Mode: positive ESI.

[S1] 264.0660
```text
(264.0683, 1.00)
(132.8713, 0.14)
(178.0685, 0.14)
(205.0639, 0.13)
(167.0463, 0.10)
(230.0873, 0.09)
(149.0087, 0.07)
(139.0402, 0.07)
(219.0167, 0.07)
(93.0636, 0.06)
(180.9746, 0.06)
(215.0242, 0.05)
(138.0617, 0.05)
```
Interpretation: Ion formula C11H15NNaO3S+; adduct and structure open. Another ion of the same compound would help confirm this. RT = 2.0 min

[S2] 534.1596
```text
(534.1628, 1.00) C25H28NO12+ (precursor)
(516.1511, 0.20) C25H26NO11+ (H2O lost)
(457.1101, 0.15) C23H21O10+ (C2H7NO2 lost)
(337.1017, 0.14)
(378.1053, 0.13) C14H20NO11+ (C11H8O lost)
(386.1010, 0.12) C23H16NO5+ (C2H12O7 lost)
(385.0905, 0.12) C20H17O8+ (C5H11NO4 lost)
(379.0858, 0.11) C14H19O12+ (C11H9N lost)
(309.0805, 0.10) C11H17O10+
(397.0942, 0.09)
(295.0562, 0.08)
(355.0843, 0.08)
(487.1231, 0.07) C24H23O11+ (CH5NO lost)
(325.0626, 0.07)
(458.1239, 0.07)
(339.0843, 0.06) C19H15O6+ (C6H13NO6 lost)
(363.0843, 0.06)
(475.0833, 0.06)
(517.1422, 0.06)
(321.0750, 0.06) C19H13O5+
(516.0903, 0.06)
(348.0880, 0.05)
(498.1359, 0.05) C25H24NO10+ (2 H2O lost)
(469.1166, 0.05) C24H21O10+ (CH7NO2 lost)
(307.0622, 0.05) C18H11O5+
(292.0959, 0.05) C18H14NO3+
(474.1019, 0.05) C22H20NO11+ (C3H8O lost)
(480.1290, 0.04) C25H22NO9+ (3 H2O lost)
```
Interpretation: Best ion formula, uncertain: C25H28NO12+. This scan alone may not settle the call. Confidence 0.80. RT = 2.1 min

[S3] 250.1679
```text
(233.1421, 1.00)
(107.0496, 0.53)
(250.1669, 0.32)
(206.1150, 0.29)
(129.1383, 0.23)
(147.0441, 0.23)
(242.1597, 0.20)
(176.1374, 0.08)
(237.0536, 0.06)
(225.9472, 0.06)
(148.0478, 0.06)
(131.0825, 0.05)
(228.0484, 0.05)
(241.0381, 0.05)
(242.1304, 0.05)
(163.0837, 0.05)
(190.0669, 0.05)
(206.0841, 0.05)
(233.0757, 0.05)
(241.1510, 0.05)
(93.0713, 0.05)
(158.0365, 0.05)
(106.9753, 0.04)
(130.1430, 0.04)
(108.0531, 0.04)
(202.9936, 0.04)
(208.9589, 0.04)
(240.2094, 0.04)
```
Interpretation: Precursor loses NH3 to 233.1421. By mass alone: 129.1383 C7H17N2+. No confident formula. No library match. RT = 2.3 min

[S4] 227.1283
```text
(209.1176, 1.00) C12H17O3+ (H2O lost)
(149.0959, 0.52) C10H13O+ (C2H6O3 lost)
(191.1057, 0.52) C12H15O2+ (2 H2O lost)
(227.1287, 0.49) C12H19O4+ (precursor)
(85.0656, 0.37) C5H9O+ (C7H10O3 lost)
(163.1116, 0.25) C11H15O+ (CH2O2 + H2O lost)
(131.0852, 0.24) C10H11+ (C2H8O4 lost)
(153.0584, 0.23)
(145.1014, 0.20) C11H13+ (CH6O4 lost)
(167.1054, 0.14) C10H15O2+ (C2H4O2 lost)
(98.0654, 0.14)
(125.0632, 0.12)
(210.1251, 0.11)
(224.0870, 0.10)
(137.1037, 0.10)
(121.0958, 0.10)
(99.0744, 0.09)
(147.0823, 0.09)
(201.0082, 0.08)
(81.0703, 0.08) C6H9+ (C6H10O4 lost)
(146.1062, 0.08)
(107.9443, 0.08)
(129.0697, 0.08) C10H9+ (C2H10O4 lost)
(163.0385, 0.08)
(169.0407, 0.08)
(217.0762, 0.08)
(133.1410, 0.07)
(135.1133, 0.07)
```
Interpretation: Tentatively 12-hydroxyjasmonic acid, O=C(O)CC1CCC(=O)C1CC=CCCO or a related isomer (C12H18O4, [M+H]+). Confidence 0.67. RT = 2.3 min.
Chance of each structure for C12H18O4 [M+H]+: 12-hydroxyjasmonic acid, O=C(O)CC1CCC(=O)C1CC=CCCO 0.44; 4'-hydroxyjasmonic acid, CC(O)C=CCC1C(=O)CCC1CC(=O)O 0.03; other 0.53

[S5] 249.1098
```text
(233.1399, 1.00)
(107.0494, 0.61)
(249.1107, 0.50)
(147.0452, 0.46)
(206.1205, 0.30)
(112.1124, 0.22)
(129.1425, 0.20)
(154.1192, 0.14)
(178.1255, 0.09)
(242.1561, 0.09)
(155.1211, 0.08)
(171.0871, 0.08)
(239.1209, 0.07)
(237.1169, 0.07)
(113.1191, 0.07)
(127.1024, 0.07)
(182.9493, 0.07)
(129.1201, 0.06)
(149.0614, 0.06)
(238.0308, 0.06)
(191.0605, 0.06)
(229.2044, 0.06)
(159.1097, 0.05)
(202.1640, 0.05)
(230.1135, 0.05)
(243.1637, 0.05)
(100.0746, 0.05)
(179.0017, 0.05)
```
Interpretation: Best ion formula, uncertain: C12H18NaO4+. This scan alone may not settle the call. RT = 2.3 min

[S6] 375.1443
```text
(137.0598, 1.00) C8H9O2+
(345.1352, 0.42) C19H21O6+ (CH2O lost)
(237.0231, 0.17)
(327.0715, 0.16)
(247.0813, 0.14) C10H15O7+ (C10H8 lost)
(265.1011, 0.14)
(285.1135, 0.14) C17H17O4+ (C3H6O3 lost)
(372.1984, 0.14)
(309.2879, 0.13)
(138.0672, 0.13)
(191.0748, 0.13)
(136.0814, 0.12)
(303.1657, 0.12)
(231.0211, 0.12)
(346.1347, 0.11)
(122.0296, 0.11)
(185.0637, 0.11)
(279.0943, 0.11)
(327.1138, 0.10)
(175.0717, 0.09)
(234.0957, 0.09)
(184.0468, 0.09)
(293.0527, 0.09)
(310.1157, 0.09)
(133.0608, 0.08)
(163.0733, 0.08)
(165.0717, 0.08)
(263.9926, 0.08)
```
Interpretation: Likely formula C20H22O7 ([M+H]+, ion C20H23O7+). Confidence 0.90. RT = 2.4 min.
Chance of each structure for C20H22O7 [M+H]+: Nortrachelogenin, COc1cc(CC2COC(=O)C2(O)Cc2ccc(O)c(OC)c2)ccc1O 0.10; Hydroxymatairesinol, COc1cc(CC2C(=O)OCC2C(O)c2ccc(O)c(OC)c2)ccc1O 0.03; other 0.87

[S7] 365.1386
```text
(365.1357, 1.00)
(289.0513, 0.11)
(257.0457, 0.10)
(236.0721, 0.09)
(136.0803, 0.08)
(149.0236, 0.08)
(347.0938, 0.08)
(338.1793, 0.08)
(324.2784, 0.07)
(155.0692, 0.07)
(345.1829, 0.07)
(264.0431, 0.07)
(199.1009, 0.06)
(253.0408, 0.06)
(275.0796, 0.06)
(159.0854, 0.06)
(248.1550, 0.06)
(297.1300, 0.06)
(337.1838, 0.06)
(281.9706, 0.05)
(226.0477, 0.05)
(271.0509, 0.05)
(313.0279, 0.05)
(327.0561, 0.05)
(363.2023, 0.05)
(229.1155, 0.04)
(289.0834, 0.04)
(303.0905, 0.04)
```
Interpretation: Best ion formula, uncertain: C20H22NaO5+. Another ion of the same compound would help confirm this. RT = 2.4 min

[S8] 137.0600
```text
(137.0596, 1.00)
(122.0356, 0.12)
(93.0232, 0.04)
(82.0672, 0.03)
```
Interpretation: Likely formula C8H8O2 ([M+H]+, ion C8H9O2+). Confidence 0.74. RT = 2.4 min.
Chance of each structure for C8H8O2 [M+H]+: 7-methyl-2H-furo[2,3-c]pyran, CC1=C2OCC=C2C=CO1 0.07; 2-methoxy-4-methylcyclohexa-1,3-dien-5-yn-1-ol, COc1cc(C)c#cc1O 0.04; 4,5-dimethyl-7-oxabicyclo[4.1.0]hepta-1(6),2,4-trien-3-ol, Cc1c(O)cc2c(c1C)O2 0.03; other 0.86

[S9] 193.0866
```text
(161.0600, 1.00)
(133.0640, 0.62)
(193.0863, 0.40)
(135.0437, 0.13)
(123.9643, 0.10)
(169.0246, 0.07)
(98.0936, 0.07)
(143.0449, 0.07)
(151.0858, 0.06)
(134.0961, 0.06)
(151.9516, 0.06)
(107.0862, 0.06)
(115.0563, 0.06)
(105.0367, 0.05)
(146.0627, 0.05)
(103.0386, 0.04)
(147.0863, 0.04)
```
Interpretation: Precursor loses CH4O to 161.0600. Tentative formulas, best first: C11H13O3+ 0.91. Under C11H13O3+: fragments: 161.0600 C10H9O2+, 135.0437 C8H7O2+, 133.0640 C9H9O+, 107.0862 C8H11+, 103.0386 C4H7O3+. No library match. RT = 2.4 min

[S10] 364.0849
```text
(140.0157, 1.00) C6H6NOS+
(182.0274, 0.70) C8H8NO2S+ (C9H10O4 lost)
(165.0570, 0.46)
(141.0197, 0.12)
(351.6627, 0.11)
(137.0600, 0.08) C8H9O2+
(145.0192, 0.08)
(257.1542, 0.08)
(347.0436, 0.08)
(273.8357, 0.08)
(291.1277, 0.08)
(317.0474, 0.08) C16H13O5S+ (CH5NO lost)
(203.0340, 0.07) C11H7O4+ (C6H11NO2S lost)
(353.0802, 0.07)
(310.1076, 0.07)
(215.0205, 0.06)
(242.0220, 0.06)
(361.2372, 0.06)
(222.9463, 0.06)
(227.0521, 0.06) C14H11OS+ (C3H7NO5 lost)
(343.9292, 0.06)
(155.1037, 0.06)
(249.0268, 0.06)
(250.0974, 0.05)
(182.8693, 0.05)
(195.0134, 0.05)
(339.2203, 0.05)
(109.0455, 0.05)
```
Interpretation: Likely formula C17H17NO6S ([M+H]+, ion C17H18NO6S+). Class: Benzene and substituted derivatives. Confidence 0.74. RT = 2.6 min.
Chance of each structure for C17H17NO6S [M+H]+: (2-ethoxy-4-formylphenyl) 4-acetamidobenzenesulfonate, CCOc1cc(C=O)ccc1OS(=O)(=O)c1ccc(NC(C)=O)cc1 0.43; 4-(4-acetamidophenyl)sulfonyloxy-3,5-dimethylbenzoic acid, CC(=O)Nc1ccc(S(=O)(=O)Oc2c(C)cc(C(=O)O)cc2C)cc1 0.05; other 0.52

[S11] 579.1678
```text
(579.1730, 1.00) C27H31O14+ (precursor)
(313.0735, 0.96)
(433.1127, 0.80) C21H21O10+ (C6H10O4 lost)
(415.0997, 0.43) C21H19O9+ (C6H12O5 lost)
(283.0583, 0.31) C16H11O5+
(284.0653, 0.27)
(397.0851, 0.23)
(285.0763, 0.18) C16H13O5+
(379.0839, 0.16)
(295.0587, 0.15) C17H11O5+
(434.1118, 0.15)
(337.0687, 0.14) C19H13O6+
(351.0864, 0.14) C20H15O6+
(397.2398, 0.12)
(433.0485, 0.10)
(140.0685, 0.10)
(394.0515, 0.10)
(137.0713, 0.09)
(468.9343, 0.09)
(120.8658, 0.08)
(235.0330, 0.08)
(353.0370, 0.08) C11H13O13+
(478.2440, 0.08)
(499.0919, 0.08)
(149.0597, 0.08) C9H9O2+
(343.0851, 0.08) C11H19O12+
(398.0011, 0.08)
(398.0933, 0.08)
```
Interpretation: Best ion formula, uncertain: C27H31O14+. Class: Flavonoids. Confidence 0.80. RT = 2.7 min

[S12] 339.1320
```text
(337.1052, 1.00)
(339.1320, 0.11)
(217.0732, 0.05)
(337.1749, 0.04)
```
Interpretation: Ion formula C17H20N2NaO4+; adduct and structure open. Another ion of the same compound would help confirm this. Some main peaks are unassigned, so the spectrum may be mixed. RT = 3.2 min

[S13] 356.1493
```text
(147.0447, 1.00) C9H7O2+
(195.1364, 0.14)
(119.0483, 0.14) C8H7O+
(148.0467, 0.09)
(210.1118, 0.07) C11H16NO3+ (C9H6O2 lost)
(147.1131, 0.07)
(223.0224, 0.05)
(83.0844, 0.05) C6H11+
(149.0533, 0.05)
(236.0217, 0.05)
(164.0017, 0.04)
(242.0980, 0.04) C18H12N+ (C2H10O5 lost)
(287.1583, 0.04)
(179.0626, 0.04)
(84.0798, 0.04)
(120.0577, 0.04)
(207.0763, 0.04)
(263.1627, 0.04)
(126.0760, 0.04)
(304.1807, 0.04)
(85.0266, 0.03)
(123.0456, 0.03)
(173.0483, 0.03)
(333.9684, 0.03)
(146.9921, 0.03)
(209.0059, 0.03)
(259.0156, 0.03)
(308.1363, 0.03)
```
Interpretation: Best ion formula, uncertain: C20H22NO5+. Class: Cinnamic acids and derivatives. Confidence 0.89. RT = 3.6 min

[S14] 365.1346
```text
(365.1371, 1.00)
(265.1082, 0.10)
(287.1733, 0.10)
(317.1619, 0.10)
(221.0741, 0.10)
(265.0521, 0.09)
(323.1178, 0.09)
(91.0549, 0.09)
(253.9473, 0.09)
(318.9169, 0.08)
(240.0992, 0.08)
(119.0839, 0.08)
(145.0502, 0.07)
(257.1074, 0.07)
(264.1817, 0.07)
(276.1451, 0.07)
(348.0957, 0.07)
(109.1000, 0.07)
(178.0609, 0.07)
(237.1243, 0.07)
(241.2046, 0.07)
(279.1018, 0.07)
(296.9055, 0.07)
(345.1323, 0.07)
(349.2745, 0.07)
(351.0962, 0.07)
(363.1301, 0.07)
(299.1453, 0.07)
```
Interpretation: Best ion formula, uncertain: C20H22NaO5+. Another ion of the same compound would help confirm this. RT = 3.7 min

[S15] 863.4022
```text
(863.4061, 1.00) C42H64NaO17+ (precursor)
(687.3681, 0.65) C36H56NaO11+ (C6H8O6 lost)
(688.3801, 0.25)
(525.3209, 0.24)
(175.1470, 0.11)
(439.3284, 0.10) C22H47O8+
(557.8114, 0.07)
(812.0404, 0.07)
(839.2497, 0.07)
(337.2853, 0.07)
(749.1281, 0.07)
(459.3353, 0.07) C25H47O7+
(483.3441, 0.06)
(689.3801, 0.06) C34H57O14+ (C8H7NaO3 lost)
(542.8542, 0.06)
(762.3102, 0.06)
(844.3475, 0.06)
(315.8906, 0.06)
(729.8124, 0.06)
(298.1126, 0.05)
(544.1768, 0.05)
(598.0267, 0.05)
(659.1343, 0.05)
(191.1120, 0.05)
(360.0023, 0.05)
(495.4037, 0.05)
(211.0503, 0.05)
(393.3117, 0.05) C26H42NaO+
```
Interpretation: Likely formula C42H64O17 ([M+Na]+, ion C42H64NaO17+). Confidence 0.74. RT = 3.8 min

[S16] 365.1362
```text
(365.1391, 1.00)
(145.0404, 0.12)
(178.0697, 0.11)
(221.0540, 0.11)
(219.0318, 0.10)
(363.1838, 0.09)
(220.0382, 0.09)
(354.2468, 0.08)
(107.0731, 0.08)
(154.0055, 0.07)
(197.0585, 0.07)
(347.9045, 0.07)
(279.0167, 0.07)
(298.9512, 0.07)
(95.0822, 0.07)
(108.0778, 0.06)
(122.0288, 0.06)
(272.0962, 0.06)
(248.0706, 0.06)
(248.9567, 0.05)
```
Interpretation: Ion formula C20H22NaO5+; adduct and structure open. Another ion of the same compound would help confirm this. RT = 4.2 min

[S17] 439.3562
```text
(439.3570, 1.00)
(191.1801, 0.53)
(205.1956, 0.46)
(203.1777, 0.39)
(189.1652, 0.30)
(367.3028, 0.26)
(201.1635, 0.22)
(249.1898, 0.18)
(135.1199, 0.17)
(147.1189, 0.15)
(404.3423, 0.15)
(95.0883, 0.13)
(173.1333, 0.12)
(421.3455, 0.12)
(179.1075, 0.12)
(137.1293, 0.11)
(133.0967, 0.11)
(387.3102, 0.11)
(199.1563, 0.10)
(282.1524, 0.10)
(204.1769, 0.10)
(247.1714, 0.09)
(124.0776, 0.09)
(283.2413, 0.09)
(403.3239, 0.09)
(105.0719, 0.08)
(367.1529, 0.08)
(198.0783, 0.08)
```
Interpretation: Ion formula C30H47O2+; adduct and structure open. RT = 4.3 min

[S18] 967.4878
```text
(397.2702, 1.00) C24H38NaO3+
(398.2717, 0.27)
(357.2820, 0.12) C21H41O2S+
(399.2927, 0.12)
(415.2817, 0.11)
(869.5190, 0.10) C48H78NaO10S+ (H2O4S lost)
(495.2231, 0.09)
(967.4764, 0.07)
(531.2073, 0.07)
(887.5261, 0.07) C48H80NaO11S+ (SO3 lost)
(294.1316, 0.06)
(337.1049, 0.06)
(517.2256, 0.06)
(708.0449, 0.06)
(189.0753, 0.06)
(392.3080, 0.06)
(722.2618, 0.06)
(173.0855, 0.05)
(379.2606, 0.05)
(482.2440, 0.05)
(646.2335, 0.05)
(872.8179, 0.05)
(771.5256, 0.05)
(953.4733, 0.05) C47H78NaO14S2+ (CH2 lost)
(162.0549, 0.05)
(514.4877, 0.05)
(566.2453, 0.05)
(871.5325, 0.04) C48H80NaO10S+ (O4S lost)
```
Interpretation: Best ion formula, uncertain: C48H80NaO14S2+. Confidence 0.84. RT = 4.4 min

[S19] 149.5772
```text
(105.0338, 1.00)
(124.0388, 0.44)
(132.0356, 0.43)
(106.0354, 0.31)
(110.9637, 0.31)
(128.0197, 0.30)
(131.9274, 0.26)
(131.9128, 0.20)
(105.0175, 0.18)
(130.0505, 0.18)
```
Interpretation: No confident formula. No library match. RT = 4.5 min

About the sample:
Organism or sample type: Homo sapiens
Acquired on: impact
Preparation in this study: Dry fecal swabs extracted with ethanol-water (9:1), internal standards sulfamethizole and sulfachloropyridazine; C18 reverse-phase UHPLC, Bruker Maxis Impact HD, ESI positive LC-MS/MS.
Extract: ethanol-water (9:1)
Material: feces
Time: day 18
Clinical group: healthy
Method: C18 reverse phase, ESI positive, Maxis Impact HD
Data set: Malawi Legume Study
